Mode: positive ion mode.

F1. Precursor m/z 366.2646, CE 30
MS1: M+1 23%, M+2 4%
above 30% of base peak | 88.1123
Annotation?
Composition C21H36NO4+; not identified further. A better scan would help confirm this. (p = 0.92). Eluted at 12.5 min.
Peak formulas, by exact mass: 88.1123 C5H14N+

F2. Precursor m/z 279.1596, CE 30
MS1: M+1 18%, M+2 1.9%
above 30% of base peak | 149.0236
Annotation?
[M+H]+ of C16H22O4; a weak lead is Dibutyl phthalate, CCCCOC(=O)c1ccccc1C(=O)OCCCC or something close to it. Class: Benzene and substituted derivatives. (p = 0.61). Eluted at 12.6 min.
Ranked candidates for C16H22O4 [M+H]+: Dibutyl phthalate, CCCCOC(=O)c1ccccc1C(=O)OCCCC: 0.48; Diisobutyl phthalate, CC(C)COC(=O)c1ccccc1C(=O)OCC(C)C: 0.07; Octyl hydrogen phthalate, CCCCCCCCOC(=O)c1ccccc1C(=O)O: 0.05; other: 0.40
Peak formulas, by exact mass: 149.0236 C8H5O3+

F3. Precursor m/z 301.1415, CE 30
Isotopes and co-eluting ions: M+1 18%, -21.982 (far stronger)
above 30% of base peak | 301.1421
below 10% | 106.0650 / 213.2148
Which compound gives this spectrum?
Composition C16H22NaO4+; not identified further. Another ion of the same compound would help confirm this. Eluted at 12.6 min.

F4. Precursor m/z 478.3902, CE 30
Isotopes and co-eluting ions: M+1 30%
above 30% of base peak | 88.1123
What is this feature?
Composition C29H52NO4+; not identified further. Class: Steroids and steroid derivatives. A better scan would help confirm this. (p = 0.90). Eluted at 12.6 min.
Peak formulas, by exact mass: 88.1123 C5H14N+

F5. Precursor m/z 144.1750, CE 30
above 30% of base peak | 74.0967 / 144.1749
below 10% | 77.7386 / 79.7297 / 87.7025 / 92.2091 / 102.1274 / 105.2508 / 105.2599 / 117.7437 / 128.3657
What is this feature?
Ion C9H22N+, likely [M+H]+ of C9H21N; structure open. Class: Organonitrogen compounds. (p = 0.82). Eluted at 12.6 min.
Peak formulas, by exact mass: 144.1749 C9H22N+ precursor; 102.1274 C6H16N+; 74.0967 C4H12N+

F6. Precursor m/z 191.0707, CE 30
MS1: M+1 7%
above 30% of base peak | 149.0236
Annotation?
Composition C11H11O3+; not identified further. (p = 0.95). Eluted at 12.6 min.
Ranked candidates for C11H12O4 [M+H-H2O]+: 2-propoxycarbonylbenzoic acid, CCCOC(=O)c1ccccc1C(=O)O: 0.30; other: 0.70
Peak formulas, by exact mass: 149.0236 C8H5O3+

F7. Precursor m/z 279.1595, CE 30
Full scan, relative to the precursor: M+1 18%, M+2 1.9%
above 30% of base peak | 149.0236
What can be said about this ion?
[M+H]+ of C16H22O4; a weak lead is Dibutyl phthalate, CCCCOC(=O)c1ccccc1C(=O)OCCCC or something close to it. Class: Benzene and substituted derivatives. (p = 0.63). Eluted at 12.6 min.
Ranked candidates for C16H22O4 [M+H]+: Dibutyl phthalate, CCCCOC(=O)c1ccccc1C(=O)OCCCC: 0.48; Diisobutyl phthalate, CC(C)COC(=O)c1ccccc1C(=O)OCC(C)C: 0.06; Octyl hydrogen phthalate, CCCCCCCCOC(=O)c1ccccc1C(=O)O: 0.05; other: 0.41
Peak formulas, by exact mass: 149.0236 C8H5O3+

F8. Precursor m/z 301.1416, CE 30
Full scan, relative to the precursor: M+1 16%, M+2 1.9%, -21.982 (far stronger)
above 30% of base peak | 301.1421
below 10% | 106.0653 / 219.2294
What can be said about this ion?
Tentative composition C16H22NaO4+. A better scan would help confirm this. Eluted at 12.6 min.

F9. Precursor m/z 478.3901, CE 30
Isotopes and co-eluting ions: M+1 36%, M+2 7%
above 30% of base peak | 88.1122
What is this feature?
Composition C29H52NO4+; not identified further. Class: Steroids and steroid derivatives. A better scan would help confirm this. (p = 0.91). Eluted at 12.6 min.
Peak formulas, by exact mass: 88.1122 C5H14N+

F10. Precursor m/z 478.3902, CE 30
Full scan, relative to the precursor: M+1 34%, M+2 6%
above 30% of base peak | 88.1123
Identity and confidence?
Tentative composition C29H52NO4+. (p = 0.71). Eluted at 12.7 min.
Peak formulas, by exact mass: 88.1123 C5H14N+

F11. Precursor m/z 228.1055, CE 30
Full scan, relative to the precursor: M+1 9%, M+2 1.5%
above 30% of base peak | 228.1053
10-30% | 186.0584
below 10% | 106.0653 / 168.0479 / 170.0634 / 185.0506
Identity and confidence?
Mass differences fit C3H6 to 186.0584. Candidate ion formulas, none certain: C11H18NO2S+ 0.88. The first would be C11H17NO2S as [M+H]+. Assuming C11H18NO2S+: fragment formulas: 186.0584 C8H12NO2S+, 170.0634 C8H12NOS+, 168.0479 C8H10NOS+, 106.0653 C7H8N+. Eluted at 12.7 min.

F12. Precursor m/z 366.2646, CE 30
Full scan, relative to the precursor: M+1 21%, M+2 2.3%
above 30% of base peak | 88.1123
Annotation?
Composition C21H36NO4+; not identified further. A better scan would help confirm this. (p = 0.92). Eluted at 12.7 min.
Peak formulas, by exact mass: 88.1123 C5H14N+

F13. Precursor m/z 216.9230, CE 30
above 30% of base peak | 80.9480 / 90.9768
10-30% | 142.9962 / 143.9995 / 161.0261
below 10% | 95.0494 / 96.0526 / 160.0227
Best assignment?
Probably not a sample metabolite as such: salt cluster ion, C2O2ClF3Na3+. (p = 0.97). Eluted at 12.7 min.

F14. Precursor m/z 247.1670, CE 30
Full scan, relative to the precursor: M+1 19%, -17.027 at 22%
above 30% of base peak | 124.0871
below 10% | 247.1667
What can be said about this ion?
Tentative composition C12H19N6+. (p = 0.74). Eluted at 12.7 min.
Peak formulas, by exact mass: 247.1667 C12H19N6+ precursor; 124.0871 C6H10N3+

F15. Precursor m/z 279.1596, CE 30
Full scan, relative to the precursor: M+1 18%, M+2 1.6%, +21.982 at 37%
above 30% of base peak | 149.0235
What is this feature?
[M+H]+ of C16H22O4; a weak lead is Dibutyl phthalate, CCCCOC(=O)c1ccccc1C(=O)OCCCC or something close to it. Class: Benzene and substituted derivatives. (p = 0.61). Eluted at 12.7 min.
Ranked candidates for C16H22O4 [M+H]+: Dibutyl phthalate, CCCCOC(=O)c1ccccc1C(=O)OCCCC: 0.47; Diisobutyl phthalate, CC(C)COC(=O)c1ccccc1C(=O)OCC(C)C: 0.06; Octyl hydrogen phthalate, CCCCCCCCOC(=O)c1ccccc1C(=O)O: 0.05; other: 0.42
Peak formulas, by exact mass: 149.0235 C8H5O3+

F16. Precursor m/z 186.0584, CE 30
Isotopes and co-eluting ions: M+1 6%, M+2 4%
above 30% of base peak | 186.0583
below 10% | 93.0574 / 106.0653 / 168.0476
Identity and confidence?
Tentative composition C8H12NO2S+. The call may need more than this one scan. (p = 0.82). Eluted at 12.7 min.
Peak formulas, by exact mass: 186.0583 C8H12NO2S+ precursor; 168.0476 C8H10NOS+; 106.0653 C7H8N+; 93.0574 C6H7N+•

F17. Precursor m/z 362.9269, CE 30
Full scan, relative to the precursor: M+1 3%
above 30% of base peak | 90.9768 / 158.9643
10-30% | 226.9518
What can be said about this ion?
Reads as inorganic or metal-containing ion. (p = 0.80). Eluted at 12.7 min.

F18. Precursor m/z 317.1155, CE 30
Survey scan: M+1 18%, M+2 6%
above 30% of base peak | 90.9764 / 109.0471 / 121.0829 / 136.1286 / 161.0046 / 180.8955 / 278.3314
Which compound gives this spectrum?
Composition C16H22KO4+; not identified further. Another ion of the same compound would help confirm this. Much of the strong signal is not assigned to this ion. Eluted at 12.7 min.

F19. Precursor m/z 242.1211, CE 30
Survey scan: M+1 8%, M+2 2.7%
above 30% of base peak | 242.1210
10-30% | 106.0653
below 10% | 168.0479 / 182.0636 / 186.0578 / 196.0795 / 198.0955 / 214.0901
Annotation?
Tentative composition C12H20NO2S+. The call may need more than this one scan. (p = 0.70). Eluted at 12.7 min.
Peak formulas, by exact mass: 242.1210 C12H20NO2S+ precursor; 214.0901 C10H16NO2S+; 198.0955 C10H16NOS+; 196.0795 C10H14NOS+; 186.0578 C8H12NO2S+; 182.0636 C9H12NOS+; 168.0479 C8H10NOS+; 106.0653 C7H8N+

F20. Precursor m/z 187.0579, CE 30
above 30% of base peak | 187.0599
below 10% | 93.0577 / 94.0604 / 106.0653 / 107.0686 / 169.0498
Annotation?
Unknown. The spectrum may be mixed. Eluted at 12.7 min.

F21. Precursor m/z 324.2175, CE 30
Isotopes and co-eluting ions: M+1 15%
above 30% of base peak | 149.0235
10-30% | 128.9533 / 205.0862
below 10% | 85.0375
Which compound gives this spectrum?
[M+NH4]+ of C18H26O4; a weak lead is 2-O-(3-methylbutyl) 1-O-pentyl benzene-1,2-dicarboxylate, CCCCCOC(=O)c1ccccc1C(=O)OCCC(C)C or something close to it. Class: Benzene and substituted derivatives. (p = 0.50). Eluted at 12.7 min.
Peak formulas, by exact mass: 149.0235 C8H5O3+

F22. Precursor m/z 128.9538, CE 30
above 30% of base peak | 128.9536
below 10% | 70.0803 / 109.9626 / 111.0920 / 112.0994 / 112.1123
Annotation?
Unknown. Eluted at 12.7 min.

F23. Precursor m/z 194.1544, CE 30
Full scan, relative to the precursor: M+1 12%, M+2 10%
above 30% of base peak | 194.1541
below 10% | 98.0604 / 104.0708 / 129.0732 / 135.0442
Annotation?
Tentative composition C12H20NO+. A better scan would help confirm this. Eluted at 12.7 min.

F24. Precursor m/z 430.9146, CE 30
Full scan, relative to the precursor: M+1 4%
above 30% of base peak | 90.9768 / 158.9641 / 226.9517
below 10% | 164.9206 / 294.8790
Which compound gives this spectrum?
Probably not a sample metabolite as such: salt cluster ion, C6H6O12Na7+. (p = 0.84). Eluted at 12.8 min.

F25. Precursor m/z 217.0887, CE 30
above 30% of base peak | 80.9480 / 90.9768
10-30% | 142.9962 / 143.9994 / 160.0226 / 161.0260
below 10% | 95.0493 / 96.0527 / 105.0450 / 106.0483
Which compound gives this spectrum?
Low-mass fragments fit 95.0493 C6H7O+. The spectrum may be mixed. Eluted at 12.8 min.

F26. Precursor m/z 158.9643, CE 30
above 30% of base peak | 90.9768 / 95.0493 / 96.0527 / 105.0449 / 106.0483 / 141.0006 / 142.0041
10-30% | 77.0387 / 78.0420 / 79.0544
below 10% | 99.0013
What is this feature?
Not annotated. The spectrum may be mixed. Eluted at 12.8 min.

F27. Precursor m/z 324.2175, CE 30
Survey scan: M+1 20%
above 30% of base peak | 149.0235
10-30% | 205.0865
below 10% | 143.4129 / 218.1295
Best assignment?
Composition C18H30NO4+; not identified further. Class: Benzene and substituted derivatives. (p = 0.99). Eluted at 12.8 min.
Ranked candidates for C18H26O4 [M+NH4]+: Dipentyl phthalate, CCCCCOC(=O)c1ccccc1C(=O)OCCCCC: 0.10; other: 0.90
Peak formulas, by exact mass: 149.0235 C8H5O3+

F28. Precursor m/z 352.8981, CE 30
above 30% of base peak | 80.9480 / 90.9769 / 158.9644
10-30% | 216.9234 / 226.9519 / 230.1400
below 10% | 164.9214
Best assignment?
Reads as inorganic or metal-containing ion. (p = 0.80). Eluted at 12.8 min.

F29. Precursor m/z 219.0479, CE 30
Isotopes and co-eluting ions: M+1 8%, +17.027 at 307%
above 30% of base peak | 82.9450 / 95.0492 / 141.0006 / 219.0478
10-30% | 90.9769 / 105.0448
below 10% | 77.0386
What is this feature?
Composition C12H11O2S+; not identified further. Eluted at 12.8 min.

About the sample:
Organism: Arabidopsis thaliana
Instrument: Thermo Q Exactive HF hybrid Orbitrap
Sample: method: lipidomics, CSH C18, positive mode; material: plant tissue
Title: Arabidopsis Nit1 knockout metabolomics
